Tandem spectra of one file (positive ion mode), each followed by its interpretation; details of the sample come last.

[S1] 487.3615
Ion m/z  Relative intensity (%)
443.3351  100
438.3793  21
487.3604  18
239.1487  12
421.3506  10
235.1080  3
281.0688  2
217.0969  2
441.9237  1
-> The ion is C25H52NaO7+. This ion alone may not settle the call. tR 2.1 min.

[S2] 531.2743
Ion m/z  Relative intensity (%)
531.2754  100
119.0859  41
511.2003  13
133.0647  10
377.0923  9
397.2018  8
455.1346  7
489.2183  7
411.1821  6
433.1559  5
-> Ion formula probably C33H39O6+. This ion alone may not settle the call. tR 2.1 min.
Peak assignments: 531.2754 = C33H39O6+ (precursor) | 411.1821 = C24H27O6+ | 397.2018 = C24H29O5+ | 133.0647 = C9H9O+ | 119.0859 = C9H11+

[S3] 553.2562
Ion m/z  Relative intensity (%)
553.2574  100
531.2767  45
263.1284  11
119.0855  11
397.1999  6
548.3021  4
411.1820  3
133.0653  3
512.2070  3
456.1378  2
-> Ion formula probably C33H38NaO6+. This ion alone may not settle the call. tR 2.2 min.

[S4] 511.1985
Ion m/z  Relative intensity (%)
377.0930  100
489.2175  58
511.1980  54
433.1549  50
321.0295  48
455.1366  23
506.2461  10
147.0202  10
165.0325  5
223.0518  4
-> Likely formula C23H38O7P2 ([M+Na]+, ion C23H38NaO7P2+). This ion alone may not settle the call. tR 2.1 min.
Peak assignments: 511.1980 = C23H38NaO7P2+ (precursor) | 455.1366 = C19H30NaO7P2+ (C4H8 lost) | 433.1549 = C19H31O7P2+ (C4H7Na lost) | 377.0930 = C15H23O7P2+ | 321.0295 = C11H15O7P2+

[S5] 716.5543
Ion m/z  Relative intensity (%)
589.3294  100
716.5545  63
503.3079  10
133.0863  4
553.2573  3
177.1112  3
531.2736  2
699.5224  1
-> Ion formula probably C36H78NO12+. This scan alone may not settle the call. Some main peaks are unassigned, so the spectrum may be mixed. tR 2.2 min.

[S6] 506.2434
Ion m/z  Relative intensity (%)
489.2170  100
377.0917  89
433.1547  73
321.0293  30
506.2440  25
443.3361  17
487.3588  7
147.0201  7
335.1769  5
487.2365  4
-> Likely formula C23H38O7P2 ([M+NH4]+, ion C23H42NO7P2+). tR 2.1 min.
Chance of each structure for C23H38O7P2 [M+NH4]+: CC(C)(C)c1cc(C(C)(C)C)c(OP2OCC3(CO2)COP(=O)(O)OC3)c(C(C)(C)C)c1 (in silico): 18% | none of these: 82%
Peak assignments: 506.2440 = C23H42NO7P2+ (precursor) | 489.2170 = C23H39O7P2+ (NH3 lost) | 433.1547 = C19H31O7P2+ (C4H11N lost) | 377.0917 = C15H23O7P2+ | 335.1769 = C19H28O3P+ | 321.0293 = C11H15O7P2+ | 147.0201 = C5H8O3P+

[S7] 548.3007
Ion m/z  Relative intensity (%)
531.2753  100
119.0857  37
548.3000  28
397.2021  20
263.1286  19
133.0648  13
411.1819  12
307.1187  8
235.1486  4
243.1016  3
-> Likely formula C33H38O6 ([M+NH4]+, ion C33H42NO6+). tR 2.1 min.
Peak assignments: 548.3000 = C33H42NO6+ (precursor) | 531.2753 = C33H39O6+ (NH3 lost) | 411.1819 = C24H27O6+ | 397.2021 = C24H29O5+ | 307.1187 = C16H19O6+ | 263.1286 = C15H19O4+ | 235.1486 = C18H19+ | 133.0648 = C9H9O+ | 119.0857 = C9H11+

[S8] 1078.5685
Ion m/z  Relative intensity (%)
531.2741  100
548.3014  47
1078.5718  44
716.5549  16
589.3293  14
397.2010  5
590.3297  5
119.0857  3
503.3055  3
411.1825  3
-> Ion formula probably C66H80NO12+. This ion alone may not settle the call. Some main peaks are unassigned, so the spectrum may be mixed. tR 2.2 min.

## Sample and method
Run type: pooled QC
Method: QTOF positive mode
Title: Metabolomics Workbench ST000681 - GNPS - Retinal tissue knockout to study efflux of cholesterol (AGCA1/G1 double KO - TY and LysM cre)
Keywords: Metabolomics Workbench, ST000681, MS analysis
